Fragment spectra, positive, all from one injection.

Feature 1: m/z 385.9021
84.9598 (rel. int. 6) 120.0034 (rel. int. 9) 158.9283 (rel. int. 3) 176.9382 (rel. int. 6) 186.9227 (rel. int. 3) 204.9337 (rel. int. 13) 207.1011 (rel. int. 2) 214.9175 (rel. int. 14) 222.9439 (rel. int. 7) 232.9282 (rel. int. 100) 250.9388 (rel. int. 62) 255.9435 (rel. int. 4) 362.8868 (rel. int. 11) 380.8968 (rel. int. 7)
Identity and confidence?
Reads as inorganic or metal-containing ion. (p = 0.80). RT 36 s.

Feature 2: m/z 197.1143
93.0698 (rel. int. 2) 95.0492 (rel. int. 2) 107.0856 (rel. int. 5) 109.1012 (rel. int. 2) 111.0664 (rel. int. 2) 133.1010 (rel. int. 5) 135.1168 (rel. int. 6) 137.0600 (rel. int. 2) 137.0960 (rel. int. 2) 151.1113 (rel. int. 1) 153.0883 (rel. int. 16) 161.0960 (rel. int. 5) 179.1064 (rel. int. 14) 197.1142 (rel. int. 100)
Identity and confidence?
Tentative composition C7H13N6O+. This spectrum alone may not be enough to confirm it. RT 44 s.

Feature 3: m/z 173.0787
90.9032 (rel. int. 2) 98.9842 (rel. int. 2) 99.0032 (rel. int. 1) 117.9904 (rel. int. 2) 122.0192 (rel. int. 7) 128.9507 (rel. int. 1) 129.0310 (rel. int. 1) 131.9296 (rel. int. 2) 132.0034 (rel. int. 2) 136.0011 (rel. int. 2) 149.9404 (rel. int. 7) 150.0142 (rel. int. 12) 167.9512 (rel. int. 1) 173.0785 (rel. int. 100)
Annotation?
Tentative composition C6H14NaO4+. This spectrum alone may not be enough to confirm it. RT 43 s.

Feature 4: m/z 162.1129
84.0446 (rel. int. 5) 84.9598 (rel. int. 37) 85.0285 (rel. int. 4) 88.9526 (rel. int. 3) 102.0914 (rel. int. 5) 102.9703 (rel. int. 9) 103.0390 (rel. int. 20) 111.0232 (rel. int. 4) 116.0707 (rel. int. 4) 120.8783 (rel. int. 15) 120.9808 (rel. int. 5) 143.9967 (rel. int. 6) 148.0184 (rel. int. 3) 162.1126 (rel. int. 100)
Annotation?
Tentative composition C7H16NO3+. RT 45 s.

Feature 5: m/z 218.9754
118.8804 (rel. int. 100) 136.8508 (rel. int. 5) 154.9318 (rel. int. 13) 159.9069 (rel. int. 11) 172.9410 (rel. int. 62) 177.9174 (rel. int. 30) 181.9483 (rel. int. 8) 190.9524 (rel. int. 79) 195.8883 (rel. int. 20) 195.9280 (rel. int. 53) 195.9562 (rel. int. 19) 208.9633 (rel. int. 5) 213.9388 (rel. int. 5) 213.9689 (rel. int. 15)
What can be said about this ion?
Reads as inorganic or metal-containing ion. (p = 0.80). RT 45 s.

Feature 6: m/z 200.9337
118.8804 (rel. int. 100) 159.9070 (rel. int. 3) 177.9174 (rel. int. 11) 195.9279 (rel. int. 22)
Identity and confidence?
Reads as inorganic or metal-containing ion. (p = 0.80). RT 44 s.

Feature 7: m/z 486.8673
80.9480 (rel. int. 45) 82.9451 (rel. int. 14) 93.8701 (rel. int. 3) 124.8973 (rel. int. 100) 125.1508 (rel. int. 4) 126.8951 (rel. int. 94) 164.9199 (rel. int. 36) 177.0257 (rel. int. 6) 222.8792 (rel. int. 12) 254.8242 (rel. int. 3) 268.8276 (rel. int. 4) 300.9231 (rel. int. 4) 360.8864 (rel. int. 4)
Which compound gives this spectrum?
Reads as inorganic or metal-containing ion. (p = 0.80). RT 38 s.

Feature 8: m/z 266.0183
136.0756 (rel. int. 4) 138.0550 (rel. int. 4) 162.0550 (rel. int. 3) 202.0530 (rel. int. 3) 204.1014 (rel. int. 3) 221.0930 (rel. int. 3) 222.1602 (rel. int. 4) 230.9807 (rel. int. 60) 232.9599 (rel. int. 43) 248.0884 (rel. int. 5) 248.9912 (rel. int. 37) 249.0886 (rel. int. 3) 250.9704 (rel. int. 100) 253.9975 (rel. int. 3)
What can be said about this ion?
Reads as inorganic or metal-containing ion. (p = 0.80). RT 55 s.

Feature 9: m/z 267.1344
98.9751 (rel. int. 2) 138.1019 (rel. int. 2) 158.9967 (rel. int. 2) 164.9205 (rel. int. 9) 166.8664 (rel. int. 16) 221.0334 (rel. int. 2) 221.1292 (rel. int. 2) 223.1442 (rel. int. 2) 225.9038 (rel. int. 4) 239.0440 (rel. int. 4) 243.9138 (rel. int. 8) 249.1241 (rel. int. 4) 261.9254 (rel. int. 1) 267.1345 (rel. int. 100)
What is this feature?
Tentative composition C13H19N2O4+. Another ion of the same compound would help confirm this. RT 44 s.

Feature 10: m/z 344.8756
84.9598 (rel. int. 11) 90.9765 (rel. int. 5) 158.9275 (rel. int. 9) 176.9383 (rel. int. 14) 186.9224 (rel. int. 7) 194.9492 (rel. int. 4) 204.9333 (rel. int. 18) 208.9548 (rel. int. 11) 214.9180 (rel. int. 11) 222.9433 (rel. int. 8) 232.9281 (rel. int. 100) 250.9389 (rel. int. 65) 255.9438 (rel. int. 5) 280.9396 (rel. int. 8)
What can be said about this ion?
Reads as inorganic or metal-containing ion. (p = 0.80). RT 35 s.

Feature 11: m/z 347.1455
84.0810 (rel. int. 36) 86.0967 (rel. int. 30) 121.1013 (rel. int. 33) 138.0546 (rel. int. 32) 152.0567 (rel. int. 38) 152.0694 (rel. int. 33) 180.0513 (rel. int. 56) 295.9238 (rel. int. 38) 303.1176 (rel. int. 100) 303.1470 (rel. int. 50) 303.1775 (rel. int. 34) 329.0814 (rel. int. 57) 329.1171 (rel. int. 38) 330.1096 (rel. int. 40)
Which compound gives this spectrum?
Composition C14H23N2O8+; not identified further. This scan alone may not settle the call. RT 54 s.

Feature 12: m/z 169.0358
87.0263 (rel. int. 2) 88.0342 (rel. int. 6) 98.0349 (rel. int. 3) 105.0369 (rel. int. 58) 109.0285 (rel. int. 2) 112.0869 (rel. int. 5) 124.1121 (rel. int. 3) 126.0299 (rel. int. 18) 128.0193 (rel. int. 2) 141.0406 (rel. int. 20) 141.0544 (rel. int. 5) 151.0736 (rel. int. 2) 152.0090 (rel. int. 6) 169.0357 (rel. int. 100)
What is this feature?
Composition C5H5N4O3+; not identified further. RT 53 s.

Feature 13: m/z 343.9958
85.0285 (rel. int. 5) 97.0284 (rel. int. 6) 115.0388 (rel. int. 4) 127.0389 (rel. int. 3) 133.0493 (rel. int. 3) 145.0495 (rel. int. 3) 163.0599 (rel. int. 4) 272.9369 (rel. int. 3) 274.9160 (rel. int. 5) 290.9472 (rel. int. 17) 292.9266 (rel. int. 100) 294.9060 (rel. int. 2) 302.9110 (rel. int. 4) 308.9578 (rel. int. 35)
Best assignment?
Reads as inorganic or metal-containing ion. (p = 0.80). RT 54 s.

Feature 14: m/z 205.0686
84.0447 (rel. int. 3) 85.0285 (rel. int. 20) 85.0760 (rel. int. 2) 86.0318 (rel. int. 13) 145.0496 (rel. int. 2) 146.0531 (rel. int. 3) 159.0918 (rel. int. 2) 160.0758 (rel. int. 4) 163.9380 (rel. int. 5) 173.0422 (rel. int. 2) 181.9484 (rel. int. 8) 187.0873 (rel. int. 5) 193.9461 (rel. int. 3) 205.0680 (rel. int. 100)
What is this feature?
Tentative composition C6H14NaO6+. This scan alone may not settle the call. RT 39 s.

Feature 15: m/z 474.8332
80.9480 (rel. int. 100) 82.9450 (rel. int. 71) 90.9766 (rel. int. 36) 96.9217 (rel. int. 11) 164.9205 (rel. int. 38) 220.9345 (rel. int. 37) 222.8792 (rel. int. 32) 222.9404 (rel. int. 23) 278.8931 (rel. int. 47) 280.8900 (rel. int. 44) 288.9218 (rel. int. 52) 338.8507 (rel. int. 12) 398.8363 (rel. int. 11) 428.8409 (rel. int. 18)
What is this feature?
Reads as inorganic or metal-containing ion. (p = 0.80). RT 37 s.

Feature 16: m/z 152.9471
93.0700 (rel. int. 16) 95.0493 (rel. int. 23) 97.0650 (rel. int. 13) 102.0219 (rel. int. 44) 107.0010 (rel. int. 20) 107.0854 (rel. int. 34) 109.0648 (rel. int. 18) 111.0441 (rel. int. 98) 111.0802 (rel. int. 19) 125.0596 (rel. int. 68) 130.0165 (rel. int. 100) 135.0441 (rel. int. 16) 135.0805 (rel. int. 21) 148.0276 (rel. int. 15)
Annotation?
Formula: undetermined. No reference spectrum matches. RT 38 s.

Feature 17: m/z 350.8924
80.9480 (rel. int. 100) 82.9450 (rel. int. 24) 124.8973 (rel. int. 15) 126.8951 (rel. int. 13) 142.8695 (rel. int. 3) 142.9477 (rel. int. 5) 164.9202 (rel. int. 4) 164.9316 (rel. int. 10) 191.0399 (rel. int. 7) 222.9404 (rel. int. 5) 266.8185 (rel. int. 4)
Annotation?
Reads as inorganic or metal-containing ion. (p = 0.80). RT 37 s.

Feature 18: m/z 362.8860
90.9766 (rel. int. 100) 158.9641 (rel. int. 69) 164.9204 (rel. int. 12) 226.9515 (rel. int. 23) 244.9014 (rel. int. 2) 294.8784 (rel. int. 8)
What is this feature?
Reads as inorganic or metal-containing ion. (p = 0.80). RT 36 s.

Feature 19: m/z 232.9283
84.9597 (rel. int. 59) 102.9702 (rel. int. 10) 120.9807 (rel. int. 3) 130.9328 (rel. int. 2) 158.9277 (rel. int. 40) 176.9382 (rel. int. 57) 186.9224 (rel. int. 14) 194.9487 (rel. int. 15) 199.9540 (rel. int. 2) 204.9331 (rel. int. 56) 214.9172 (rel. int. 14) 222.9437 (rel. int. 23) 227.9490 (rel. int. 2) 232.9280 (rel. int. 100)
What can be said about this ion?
Reads as inorganic or metal-containing ion. (p = 0.80). RT 34 s.

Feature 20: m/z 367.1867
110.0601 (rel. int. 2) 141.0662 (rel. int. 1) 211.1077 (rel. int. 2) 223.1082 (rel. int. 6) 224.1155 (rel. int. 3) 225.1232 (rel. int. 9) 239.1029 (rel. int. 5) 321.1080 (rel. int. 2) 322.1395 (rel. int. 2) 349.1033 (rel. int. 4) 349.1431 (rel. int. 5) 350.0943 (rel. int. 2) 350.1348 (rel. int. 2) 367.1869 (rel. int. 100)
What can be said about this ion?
By mass alone: 141.0662 C6H9N2O2+, 110.0601 C6H8NO+. Formula: undetermined. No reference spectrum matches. RT 63 s.

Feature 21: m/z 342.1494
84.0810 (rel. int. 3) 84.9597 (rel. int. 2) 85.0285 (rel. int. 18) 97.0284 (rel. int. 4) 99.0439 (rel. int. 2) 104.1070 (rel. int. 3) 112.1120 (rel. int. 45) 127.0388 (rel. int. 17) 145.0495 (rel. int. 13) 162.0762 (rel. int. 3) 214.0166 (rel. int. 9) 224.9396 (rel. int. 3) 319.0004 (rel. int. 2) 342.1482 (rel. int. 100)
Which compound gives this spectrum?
By mass alone: 162.0762 C6H12NO4+, 145.0495 C6H9O4+, 127.0388 C6H7O3+, 112.1120 C7H14N+, 104.1070 C5H14NO+, 97.0284 C5H5O2+, 85.0285 C4H5O2+, 84.0810 C5H10N+. Formula: undetermined. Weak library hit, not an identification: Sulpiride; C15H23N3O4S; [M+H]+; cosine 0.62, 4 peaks. RT 46 s.

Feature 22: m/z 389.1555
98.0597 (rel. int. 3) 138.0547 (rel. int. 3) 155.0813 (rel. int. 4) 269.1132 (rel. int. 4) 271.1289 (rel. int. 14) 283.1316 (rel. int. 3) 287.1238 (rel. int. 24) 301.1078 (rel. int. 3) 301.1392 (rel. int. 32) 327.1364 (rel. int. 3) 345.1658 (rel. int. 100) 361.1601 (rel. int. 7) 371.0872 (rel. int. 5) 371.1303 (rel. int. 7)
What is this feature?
Tentative composition C16H25N2O9+. (p = 0.51). RT 61 s.
Annotated peaks: 155.0813 C7H11N2O2+; 269.1132 C12H17N2O5+; 271.1289 C12H19N2O5+; 287.1238 C12H19N2O6+; 301.1392 C13H21N2O6+ (C3H4O3 lost); 345.1658 C15H25N2O7+ (CO2 lost); 361.1601 C15H25N2O8+ (CO lost)

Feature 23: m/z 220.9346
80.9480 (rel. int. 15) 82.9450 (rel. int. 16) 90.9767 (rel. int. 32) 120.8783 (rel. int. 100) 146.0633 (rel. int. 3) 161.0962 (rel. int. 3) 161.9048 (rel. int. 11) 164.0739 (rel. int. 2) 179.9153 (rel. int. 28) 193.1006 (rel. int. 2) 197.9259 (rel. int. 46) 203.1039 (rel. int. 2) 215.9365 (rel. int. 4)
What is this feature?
Reads as inorganic or metal-containing ion. (p = 0.80). RT 37 s.

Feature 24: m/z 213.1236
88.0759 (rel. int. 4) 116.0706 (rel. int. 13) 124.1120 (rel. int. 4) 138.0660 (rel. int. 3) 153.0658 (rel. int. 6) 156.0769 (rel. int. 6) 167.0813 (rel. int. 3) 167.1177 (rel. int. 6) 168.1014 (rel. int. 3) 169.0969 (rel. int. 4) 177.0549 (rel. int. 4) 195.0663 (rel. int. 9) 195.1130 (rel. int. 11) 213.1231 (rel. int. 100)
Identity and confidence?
C10H17N2O3+; most likely C10H16N2O3 as [M+H]+. No structure assigned. (p = 0.84). RT 56 s.
Annotated peaks: 88.0759 C4H10NO+; 116.0706 C5H10NO2+ (C5H7NO lost); 124.1120 C8H14N+ (C2H3NO3 lost); 153.0658 C7H9N2O2+ (C3H8O lost); 167.0813 C8H11N2O2+ (C2H6O lost); 167.1177 C9H15N2O+ (CH2O2 lost); 168.1014 C9H14NO2+ (CH3NO lost); 169.0969 C8H13N2O2+ (C2H4O lost); 195.1130 C10H15N2O2+ (H2O lost); 213.1231 C10H17N2O3+ precursor
Structure candidates for C10H16N2O3 [M+H]+, most likely first: 24% Pro-Pro, O=C(O)C1CCCN1C(=O)C1CCCN1; 76% not listed

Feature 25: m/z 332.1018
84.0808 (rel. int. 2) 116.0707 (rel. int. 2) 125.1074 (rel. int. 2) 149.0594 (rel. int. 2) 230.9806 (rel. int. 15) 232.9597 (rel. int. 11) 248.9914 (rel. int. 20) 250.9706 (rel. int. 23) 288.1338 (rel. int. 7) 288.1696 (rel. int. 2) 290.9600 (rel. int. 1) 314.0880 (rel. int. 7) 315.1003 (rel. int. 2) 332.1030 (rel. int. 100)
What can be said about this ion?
By mass alone: 125.1074 C7H13N2+, 116.0707 C5H10NO2+, 84.0808 C5H10N+. Formula: undetermined. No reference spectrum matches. RT 55 s.

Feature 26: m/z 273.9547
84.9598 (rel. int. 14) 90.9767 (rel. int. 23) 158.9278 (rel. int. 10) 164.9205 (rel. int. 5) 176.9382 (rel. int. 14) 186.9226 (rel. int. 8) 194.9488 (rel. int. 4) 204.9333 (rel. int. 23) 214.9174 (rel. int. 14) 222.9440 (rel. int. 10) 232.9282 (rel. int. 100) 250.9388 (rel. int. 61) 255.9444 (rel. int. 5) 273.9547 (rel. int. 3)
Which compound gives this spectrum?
Reads as inorganic or metal-containing ion. (p = 0.80). RT 36 s.

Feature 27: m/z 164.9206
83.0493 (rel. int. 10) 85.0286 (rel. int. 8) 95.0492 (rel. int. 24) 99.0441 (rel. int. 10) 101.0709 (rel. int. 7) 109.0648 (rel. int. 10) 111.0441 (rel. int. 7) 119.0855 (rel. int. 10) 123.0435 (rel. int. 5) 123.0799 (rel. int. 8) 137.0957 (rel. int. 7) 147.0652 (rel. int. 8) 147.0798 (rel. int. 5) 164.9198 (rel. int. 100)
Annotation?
Formula: undetermined. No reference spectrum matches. RT 38 s.

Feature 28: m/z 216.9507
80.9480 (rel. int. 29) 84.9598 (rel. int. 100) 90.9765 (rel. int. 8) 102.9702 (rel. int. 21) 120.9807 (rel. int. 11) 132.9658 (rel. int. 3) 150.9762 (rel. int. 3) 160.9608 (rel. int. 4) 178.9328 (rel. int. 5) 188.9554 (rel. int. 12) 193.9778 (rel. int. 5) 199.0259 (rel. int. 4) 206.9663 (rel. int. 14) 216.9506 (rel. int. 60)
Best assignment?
Reads as inorganic or metal-containing ion. (p = 0.80). RT 35 s.

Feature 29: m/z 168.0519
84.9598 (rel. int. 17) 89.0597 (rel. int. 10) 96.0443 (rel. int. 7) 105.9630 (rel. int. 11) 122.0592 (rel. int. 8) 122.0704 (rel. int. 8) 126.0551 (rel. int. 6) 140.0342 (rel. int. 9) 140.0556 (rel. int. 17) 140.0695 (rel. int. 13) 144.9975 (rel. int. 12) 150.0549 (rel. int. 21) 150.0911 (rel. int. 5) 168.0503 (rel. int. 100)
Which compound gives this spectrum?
Composition C5H6N5O2+; not identified further. This scan alone may not settle the call. RT 55 s.

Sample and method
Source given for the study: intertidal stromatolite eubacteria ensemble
Instrument: Q Exactive
Sample: site: S1; material: pool water (dissolved organic matter); setting: stromatolite barrage pool; method: C18 reverse phase, positive ESI, Q Exactive
Dataset: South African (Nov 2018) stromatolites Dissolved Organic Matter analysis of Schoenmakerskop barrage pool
